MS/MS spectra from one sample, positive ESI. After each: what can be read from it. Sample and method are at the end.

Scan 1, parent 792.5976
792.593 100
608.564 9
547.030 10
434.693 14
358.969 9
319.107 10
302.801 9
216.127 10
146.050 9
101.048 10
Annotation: Ion formula probably C44H83NNaO9+. This ion alone may not settle the call. Retention time: 10.8 min.

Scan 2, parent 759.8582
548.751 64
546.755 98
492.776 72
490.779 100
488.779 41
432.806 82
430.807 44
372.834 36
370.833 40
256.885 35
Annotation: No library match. Ranked ion formulas (unconfirmed): C17H18BrCl2KNO21+ (score 0.63, explains 87%). If right, neutral C17H18BrCl2NO21, [M+K]+. Under C17H18BrCl2KNO21+: fragment formulas: 546.755 C7H3BrCl2KO17+, 490.779 C9H3BrCl2KO12+, 370.833 C4H7BrCl2KO8+. Retention time: 11.6 min.

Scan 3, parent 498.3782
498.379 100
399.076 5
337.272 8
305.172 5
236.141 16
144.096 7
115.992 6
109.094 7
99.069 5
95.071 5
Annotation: Ion formula probably C28H52NO6+. This scan alone may not settle the call. Retention time: 6.2 min.

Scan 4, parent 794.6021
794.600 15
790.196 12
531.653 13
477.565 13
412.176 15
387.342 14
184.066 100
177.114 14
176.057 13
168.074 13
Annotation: Ion formula probably C46H85NO7P+. This scan alone may not settle the call. Retention time: 9.0 min.

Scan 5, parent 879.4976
879.497 35 C45H77NaO13P+ (precursor)
821.512 14
620.460 19
619.475 28
598.491 36 C37H67NaO4+•
597.487 37
314.275 20
283.073 14
283.016 100
221.113 13
Annotation: Probably PI 36:5, C45H77O13P, as [M+Na]+. Confidence 0.75. Retention time: 8.7 min.

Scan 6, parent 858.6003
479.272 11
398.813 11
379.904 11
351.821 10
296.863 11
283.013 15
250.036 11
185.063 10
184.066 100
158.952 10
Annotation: Ion formula probably C50H85NO8P+. Confidence 0.58. Retention time: 13.2 min.

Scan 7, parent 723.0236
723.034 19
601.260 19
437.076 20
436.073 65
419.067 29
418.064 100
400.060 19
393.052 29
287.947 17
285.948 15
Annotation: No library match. Formula: undetermined. Retention time: 6.5 min.

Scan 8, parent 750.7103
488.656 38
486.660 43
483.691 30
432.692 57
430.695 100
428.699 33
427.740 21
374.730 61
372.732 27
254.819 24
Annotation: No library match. Formula: undetermined. Retention time: 12.6 min.

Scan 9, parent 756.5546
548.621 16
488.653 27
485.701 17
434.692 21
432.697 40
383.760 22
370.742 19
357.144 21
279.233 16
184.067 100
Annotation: Ion formula probably C42H79NO8P+. Much of the strong signal is not assigned to this ion. Retention time: 9.3 min.

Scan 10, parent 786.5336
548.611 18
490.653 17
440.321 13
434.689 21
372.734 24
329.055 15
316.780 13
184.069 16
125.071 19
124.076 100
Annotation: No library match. Formula: undetermined. Fragments with one fitting formula: 125.071 C6H9N2O+, 124.076 C7H10NO+. Retention time: 11.2 min.

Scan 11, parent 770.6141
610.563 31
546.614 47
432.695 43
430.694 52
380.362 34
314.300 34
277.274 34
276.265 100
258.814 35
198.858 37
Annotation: Ion formula probably C44H84NO9+. Much of the strong signal is not assigned to this ion. Retention time: 10.8 min.

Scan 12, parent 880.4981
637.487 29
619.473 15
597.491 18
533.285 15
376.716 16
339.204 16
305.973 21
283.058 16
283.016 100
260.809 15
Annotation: A weak lead: PI 36:5, C45H77O13P, [M+Na]+. What was isolated is the M+1 isotope of that ion. Confidence 0.65. Retention time: 8.7 min.

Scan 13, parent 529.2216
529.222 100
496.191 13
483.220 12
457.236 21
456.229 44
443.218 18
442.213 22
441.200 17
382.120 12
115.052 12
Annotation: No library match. Formula: undetermined. Retention time: 8.7 min.

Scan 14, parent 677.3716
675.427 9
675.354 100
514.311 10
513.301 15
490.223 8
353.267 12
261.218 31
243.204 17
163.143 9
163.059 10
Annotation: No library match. Formula: undetermined. Neutral losses: C12H20O10 to 353.267. Fragments with one fitting formula: 163.143 C7H19N2O2+. Retention time: 5.7 min.

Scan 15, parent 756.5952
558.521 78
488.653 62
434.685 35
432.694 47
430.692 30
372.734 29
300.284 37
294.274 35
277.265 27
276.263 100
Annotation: Ion formula probably C43H82NO9+. Much of the strong signal is not assigned to this ion. Retention time: 10.3 min.

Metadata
Study organism: Porites
Mass spectrometer: maXis
This injection: method: maXis QTOF
Study: Coral Interface Metabolomics
